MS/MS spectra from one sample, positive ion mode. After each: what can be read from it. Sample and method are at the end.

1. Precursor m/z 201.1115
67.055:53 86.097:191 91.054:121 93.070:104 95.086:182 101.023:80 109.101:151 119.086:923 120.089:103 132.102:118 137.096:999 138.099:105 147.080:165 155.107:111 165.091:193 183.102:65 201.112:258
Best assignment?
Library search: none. Formula: undetermined. Neutral losses: 2 H2O to 165.091, CH2O2 to 155.107, 3 H2O to 147.080, CH2O2 + H2O to 137.096. Fragments with one fitting formula: 109.101 C8H13+, 101.023 C4H5O3+, 95.086 C7H11+, 93.070 C7H9+, 67.055 C5H7+. Observed at 2.9 min.

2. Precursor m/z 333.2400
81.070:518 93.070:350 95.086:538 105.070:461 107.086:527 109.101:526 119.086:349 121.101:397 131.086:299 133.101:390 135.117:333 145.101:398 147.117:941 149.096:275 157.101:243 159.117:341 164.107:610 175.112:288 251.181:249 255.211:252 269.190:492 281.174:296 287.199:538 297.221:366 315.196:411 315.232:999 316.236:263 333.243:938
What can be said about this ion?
C21H33O3+; most likely C21H32O3 as [M+H]+. No structure assigned. Likely class: Steroids and steroid derivatives. Observed at 2.9 min.
Peak assignments: m/z 81.070 C6H9+; m/z 93.070 C7H9+; m/z 95.086 C7H11+; m/z 105.070 C8H9+; m/z 107.086 C8H11+; m/z 109.101 C8H13+; m/z 119.086 C9H11+; m/z 131.086 C10H11+; m/z 133.101 C10H13+; m/z 135.117 C10H15+ (C11H18O3 lost); m/z 145.101 C11H13+ (C10H20O3 lost); m/z 147.117 C11H15+ (C10H18O3 lost); m/z 149.096 C10H13O+ (C11H20O2 lost); m/z 157.101 C12H13+ (C9H20O3 lost); m/z 159.117 C12H15+ (C9H18O3 lost); m/z 175.112 C12H15O+ (C9H18O2 lost); m/z 251.181 C19H23+ (C2H10O3 lost); m/z 255.211 C19H27+ (C2H6O3 lost); m/z 269.190 C19H25O+ (C2H8O2 lost); m/z 287.199 C19H27O2+ (C2H6O lost); m/z 297.221 C21H29O+ (2 H2O lost); m/z 315.232 C21H31O2+ (H2O lost); m/z 333.243 C21H33O3+ (precursor)
Chance of each structure for C21H32O3 [M+H]+: Alfaxalone, CC(=O)C1CCC2C3CCC4CC(O)CCC4(C)C3C(=O)CC12C: 30%; CC(=O)C1=CCC2C3CCC4CC(O)C(O)CC4(C)C3CCC12C: 13%; 21-Hydroxypregnenolone, CC12CCC(O)CC1=CCC1C2CCC2(C)C(C(=O)CO)CCC12: 12%; CC(=O)C1CCC2C3CC(O)=C4CC(O)CCC4(C)C3CCC12C: 8%; none of these: 37%

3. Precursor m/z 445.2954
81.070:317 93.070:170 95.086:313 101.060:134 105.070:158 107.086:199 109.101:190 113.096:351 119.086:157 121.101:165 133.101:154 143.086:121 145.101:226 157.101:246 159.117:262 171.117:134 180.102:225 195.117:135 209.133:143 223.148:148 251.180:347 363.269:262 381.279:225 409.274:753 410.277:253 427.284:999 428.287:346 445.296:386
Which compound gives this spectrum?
Ion formula C27H41O5+; adduct and structure open. A better scan would help confirm this. Observed at 2.9 min.
Peak assignments: m/z 81.070 C6H9+; m/z 93.070 C7H9+; m/z 95.086 C7H11+; m/z 101.060 C5H9O2+; m/z 105.070 C8H9+; m/z 107.086 C8H11+; m/z 109.101 C8H13+; m/z 113.096 C7H13O+; m/z 119.086 C9H11+; m/z 133.101 C10H13+; m/z 143.086 C11H11+; m/z 145.101 C11H13+; m/z 157.101 C12H13+; m/z 159.117 C12H15+; m/z 171.117 C13H15+; m/z 195.117 C15H15+; m/z 209.133 C16H17+; m/z 223.148 C17H19+; m/z 251.180 C19H23+ (C8H18O5 lost); m/z 363.269 C26H35O+ (CH6O4 lost); m/z 381.279 C26H37O2+ (CH2O2 + H2O lost); m/z 409.274 C27H37O3+ (2 H2O lost); m/z 427.284 C27H39O4+ (H2O lost); m/z 445.296 C27H41O5+ (precursor)

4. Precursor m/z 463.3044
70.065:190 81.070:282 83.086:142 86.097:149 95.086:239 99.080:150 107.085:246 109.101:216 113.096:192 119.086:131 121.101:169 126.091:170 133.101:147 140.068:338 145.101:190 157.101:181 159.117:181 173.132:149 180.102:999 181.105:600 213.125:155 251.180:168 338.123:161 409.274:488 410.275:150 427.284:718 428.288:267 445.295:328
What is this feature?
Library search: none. Formula: undetermined. Neutral losses: H2O to 445.295, 2 H2O to 427.284, 3 H2O to 409.274. Fragments with one fitting formula: 173.132 C13H17+, 159.117 C12H15+, 157.101 C12H13+, 145.101 C11H13+, 133.101 C10H13+, 119.086 C9H11+, 109.101 C8H13+, 107.085 C8H11+, 95.086 C7H11+, 86.097 C5H12N+, 83.086 C6H11+, 81.070 C6H9+, 70.065 C4H8N+. Often a marker: 70.065 (proline immonium); isomers are possible. Observed at 2.9 min.

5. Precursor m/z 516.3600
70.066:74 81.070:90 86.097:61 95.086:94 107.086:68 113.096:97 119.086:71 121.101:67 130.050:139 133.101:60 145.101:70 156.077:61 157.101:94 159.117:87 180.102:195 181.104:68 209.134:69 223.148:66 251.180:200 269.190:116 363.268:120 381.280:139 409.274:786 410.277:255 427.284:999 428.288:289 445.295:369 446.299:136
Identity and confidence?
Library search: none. Formula: undetermined. Fragments with one fitting formula: 159.117 C12H15+, 157.101 C12H13+, 145.101 C11H13+, 133.101 C10H13+, 130.050 C5H8NO3+, 119.086 C9H11+, 107.086 C8H11+, 95.086 C7H11+, 86.097 C5H12N+, 81.070 C6H9+, 70.066 C4H8N+. Observed at 2.9 min.

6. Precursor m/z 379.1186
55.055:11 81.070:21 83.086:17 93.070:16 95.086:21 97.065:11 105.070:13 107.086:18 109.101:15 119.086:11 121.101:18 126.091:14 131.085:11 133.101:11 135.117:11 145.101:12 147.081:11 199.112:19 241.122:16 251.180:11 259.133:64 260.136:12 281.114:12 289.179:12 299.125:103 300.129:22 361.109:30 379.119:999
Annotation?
Ion formula probably C17H24NaO6S+. Observed at 2.9 min.
Peak assignments: m/z 55.055 C4H7+; m/z 81.070 C6H9+; m/z 83.086 C6H11+; m/z 93.070 C7H9+; m/z 95.086 C7H11+; m/z 97.065 C6H9O+; m/z 105.070 C8H9+; m/z 107.086 C8H11+; m/z 109.101 C8H13+; m/z 119.086 C9H11+; m/z 131.085 C10H11+; m/z 133.101 C10H13+; m/z 135.117 C10H15+; m/z 145.101 C11H13+; m/z 147.081 C10H11O+; m/z 299.125 C16H20NaO4+ (CH4O2S lost); m/z 361.109 C17H22NaO5S+ (H2O lost); m/z 379.119 C17H24NaO6S+ (precursor)

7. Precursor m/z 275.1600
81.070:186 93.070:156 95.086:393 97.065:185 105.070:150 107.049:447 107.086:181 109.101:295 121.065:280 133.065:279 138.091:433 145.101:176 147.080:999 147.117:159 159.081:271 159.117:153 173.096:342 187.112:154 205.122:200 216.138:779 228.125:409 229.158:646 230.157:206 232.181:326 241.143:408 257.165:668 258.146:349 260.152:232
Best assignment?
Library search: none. Formula: undetermined. Fragments with one fitting formula: 147.117 C11H15+, 109.101 C8H13+, 107.086 C8H11+, 105.070 C8H9+, 95.086 C7H11+, 93.070 C7H9+, 81.070 C6H9+. Observed at 2.9 min.

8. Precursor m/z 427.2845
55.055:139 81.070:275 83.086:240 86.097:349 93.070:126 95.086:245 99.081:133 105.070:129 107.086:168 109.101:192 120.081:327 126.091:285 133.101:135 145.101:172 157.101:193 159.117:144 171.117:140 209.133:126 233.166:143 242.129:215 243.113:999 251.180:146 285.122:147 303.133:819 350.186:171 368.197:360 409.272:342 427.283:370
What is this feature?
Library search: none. Formula: undetermined. Neutral losses: H2O to 409.272. Fragments with one fitting formula: 171.117 C13H15+, 159.117 C12H15+, 157.101 C12H13+, 145.101 C11H13+, 133.101 C10H13+, 120.081 C8H10N+, 109.101 C8H13+, 107.086 C8H11+, 105.070 C8H9+, 95.086 C7H11+, 93.070 C7H9+, 86.097 C5H12N+, 83.086 C6H11+, 81.070 C6H9+, 55.055 C4H7+. Often a marker: 120.081 (phenylalanine immonium), 86.097 (leucine or isoleucine immonium); isomers are possible. Observed at 3.0 min.

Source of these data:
Organism: Rattus norvegicus
Acquired on: Q Exactive
Sample: material: feces
Dataset: ONR RatStudy
